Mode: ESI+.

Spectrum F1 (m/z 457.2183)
strong (>30%): 119.049 [C8H7O+] 439.178
medium (5-30%): 259.070 321.100 337.099
weak (<5%): 133.002 169.041 199.051 229.070 251.097 319.093
Ion formula probably C26H33O7+. This ion alone may not settle the call. (p = 0.62). Elutes at 11.4 min.

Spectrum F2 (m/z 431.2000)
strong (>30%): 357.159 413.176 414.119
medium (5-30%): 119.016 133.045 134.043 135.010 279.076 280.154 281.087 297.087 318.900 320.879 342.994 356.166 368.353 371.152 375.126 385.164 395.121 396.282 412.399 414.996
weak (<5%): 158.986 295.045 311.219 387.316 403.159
Ion formula probably C22H32NaO7+. A better scan would help confirm this. Some main peaks are unassigned, so the spectrum may be mixed. Elutes at 11.6 min.

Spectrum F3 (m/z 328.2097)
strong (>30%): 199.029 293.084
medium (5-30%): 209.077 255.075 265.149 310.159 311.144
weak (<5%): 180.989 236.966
Ion formula probably C17H30NO5+. A better scan would help confirm this. Some main peaks are unassigned, so the spectrum may be mixed. Elutes at 10.2 min.

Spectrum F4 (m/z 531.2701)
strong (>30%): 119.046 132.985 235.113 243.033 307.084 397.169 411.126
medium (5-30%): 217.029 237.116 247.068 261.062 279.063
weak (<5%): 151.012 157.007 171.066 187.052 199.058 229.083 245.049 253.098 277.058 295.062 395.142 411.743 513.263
Ion formula probably C33H39O6+. This ion alone may not settle the call. Some main peaks are unassigned, so the spectrum may be mixed. Elutes at 10.6 min.

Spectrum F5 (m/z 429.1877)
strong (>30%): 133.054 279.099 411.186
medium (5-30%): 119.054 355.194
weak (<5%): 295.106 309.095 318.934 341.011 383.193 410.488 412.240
Ion formula probably C24H29O7+. A better scan would help confirm this. Some main peaks are unassigned, so the spectrum may be mixed. Elutes at 11.6 min.

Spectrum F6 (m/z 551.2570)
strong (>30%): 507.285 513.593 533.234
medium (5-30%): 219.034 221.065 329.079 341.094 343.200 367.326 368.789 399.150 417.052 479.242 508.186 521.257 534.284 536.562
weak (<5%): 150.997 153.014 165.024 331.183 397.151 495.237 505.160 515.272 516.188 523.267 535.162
Ion formula probably C30H40NaO8+. A better scan would help confirm this. Elutes at 11.3 min.

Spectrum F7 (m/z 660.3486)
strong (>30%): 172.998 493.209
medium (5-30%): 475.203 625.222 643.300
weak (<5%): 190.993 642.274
Ion formula C39H50NO8+; adduct and structure open. Class: Benzene and substituted derivatives. A better scan would help confirm this. (p = 0.93). Elutes at 11.7 min.

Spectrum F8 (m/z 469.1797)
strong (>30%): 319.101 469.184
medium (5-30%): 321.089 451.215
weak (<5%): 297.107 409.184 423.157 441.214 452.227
Ion formula probably C24H30NaO8+. A better scan would help confirm this. Some main peaks are unassigned, so the spectrum may be mixed. Elutes at 10.3 min.

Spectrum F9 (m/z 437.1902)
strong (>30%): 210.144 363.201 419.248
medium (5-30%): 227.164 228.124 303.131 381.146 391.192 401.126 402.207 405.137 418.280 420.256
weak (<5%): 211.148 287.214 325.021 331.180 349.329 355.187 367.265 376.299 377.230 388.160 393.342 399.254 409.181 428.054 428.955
Ion formula probably C24H30NaO6+. A better scan would help confirm this. Elutes at 11.7 min.

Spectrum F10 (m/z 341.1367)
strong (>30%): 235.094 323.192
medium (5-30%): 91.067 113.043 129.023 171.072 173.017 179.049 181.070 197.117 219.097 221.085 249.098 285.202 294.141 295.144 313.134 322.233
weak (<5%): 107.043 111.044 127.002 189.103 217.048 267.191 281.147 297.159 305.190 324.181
Ion formula probably C20H21O5+. A better scan would help confirm this. Elutes at 10.4 min.

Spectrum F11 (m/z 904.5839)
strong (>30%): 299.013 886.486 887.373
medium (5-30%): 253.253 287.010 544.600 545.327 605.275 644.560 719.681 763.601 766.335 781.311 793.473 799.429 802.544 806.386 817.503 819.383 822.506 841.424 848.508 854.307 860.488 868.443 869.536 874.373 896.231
Ion formula probably C47H87NO13P+. A better scan would help confirm this. Elutes at 11.4 min.

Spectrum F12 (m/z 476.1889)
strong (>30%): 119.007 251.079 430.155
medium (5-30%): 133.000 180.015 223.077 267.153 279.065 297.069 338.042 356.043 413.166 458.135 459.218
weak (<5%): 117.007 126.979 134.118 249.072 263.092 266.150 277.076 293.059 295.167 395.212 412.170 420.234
Ion formula probably C24H30NO9+. A better scan would help confirm this. Some main peaks are unassigned, so the spectrum may be mixed. Elutes at 10.4 min.

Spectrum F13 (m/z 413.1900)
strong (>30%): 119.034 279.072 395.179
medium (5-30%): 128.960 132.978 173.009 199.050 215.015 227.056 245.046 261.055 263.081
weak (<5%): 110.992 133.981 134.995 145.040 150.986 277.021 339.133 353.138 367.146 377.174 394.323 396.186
Ion formula probably C22H30NaO6+. A better scan would help confirm this. Some main peaks are unassigned, so the spectrum may be mixed. Elutes at 11.2 min.

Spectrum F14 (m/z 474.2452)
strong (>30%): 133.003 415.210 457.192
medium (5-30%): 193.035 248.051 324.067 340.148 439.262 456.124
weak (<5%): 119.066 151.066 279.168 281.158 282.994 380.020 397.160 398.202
Ion formula probably C26H36NO7+. A better scan would help confirm this. Some main peaks are unassigned, so the spectrum may be mixed. Elutes at 11.5 min.

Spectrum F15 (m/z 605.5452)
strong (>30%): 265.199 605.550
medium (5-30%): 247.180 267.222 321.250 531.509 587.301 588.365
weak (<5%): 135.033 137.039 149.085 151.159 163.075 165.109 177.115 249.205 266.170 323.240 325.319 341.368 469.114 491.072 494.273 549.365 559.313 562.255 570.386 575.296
Ion formula probably C39H73O4+. A better scan would help confirm this. Elutes at 11.0 min.

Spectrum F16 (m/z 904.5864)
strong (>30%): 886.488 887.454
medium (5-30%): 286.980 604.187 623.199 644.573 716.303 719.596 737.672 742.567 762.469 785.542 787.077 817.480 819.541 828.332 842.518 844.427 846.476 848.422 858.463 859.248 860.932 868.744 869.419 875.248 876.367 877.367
Ion formula probably C47H87NO13P+. A better scan would help confirm this. Some main peaks are unassigned, so the spectrum may be mixed. Elutes at 10.4 min.

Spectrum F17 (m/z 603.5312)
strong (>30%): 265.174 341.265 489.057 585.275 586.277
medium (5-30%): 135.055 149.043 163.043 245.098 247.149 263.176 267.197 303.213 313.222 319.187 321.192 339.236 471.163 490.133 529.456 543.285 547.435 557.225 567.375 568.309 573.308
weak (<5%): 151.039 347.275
Ion formula probably C39H71O4+. Elutes at 10.4 min.

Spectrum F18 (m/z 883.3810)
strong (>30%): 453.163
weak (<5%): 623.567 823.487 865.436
Ion formula probably C48H49F2N10O5+. A better scan would help confirm this. (p = 0.66). Elutes at 11.1 min.
Ranked candidates for C48H48F2N10O5 [M+H]+: Orforglipron, Cc1cc(-n2nc3c(c2-n2ccn(-c4ccc5c(cnn5C)c4F)c2=O)C(C)N(C(=O)c2cc4cc(C5CCOC(C)(C)C5)ccc4n2C2(c4noc(=O)[nH]4)CC2C)CC3)cc(C)c1F: 14%; none of these: 86%

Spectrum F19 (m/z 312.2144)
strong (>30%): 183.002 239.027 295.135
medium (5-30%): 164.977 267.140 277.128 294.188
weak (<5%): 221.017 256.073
Ion formula C17H30NO4+; adduct and structure open. A better scan would help confirm this. Some main peaks are unassigned, so the spectrum may be mixed. Elutes at 11.3 min.

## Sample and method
Sample origin: Homo sapiens
Acquired on: LTQ Orbitrap Velos
Preparation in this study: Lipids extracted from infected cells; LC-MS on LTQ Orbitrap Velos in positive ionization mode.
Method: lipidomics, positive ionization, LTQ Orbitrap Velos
Dose: MOI 5
Time: 60 h post-infection
Strain: 2B4
Material: cells
Treatment: icSARS-CoV infection
Data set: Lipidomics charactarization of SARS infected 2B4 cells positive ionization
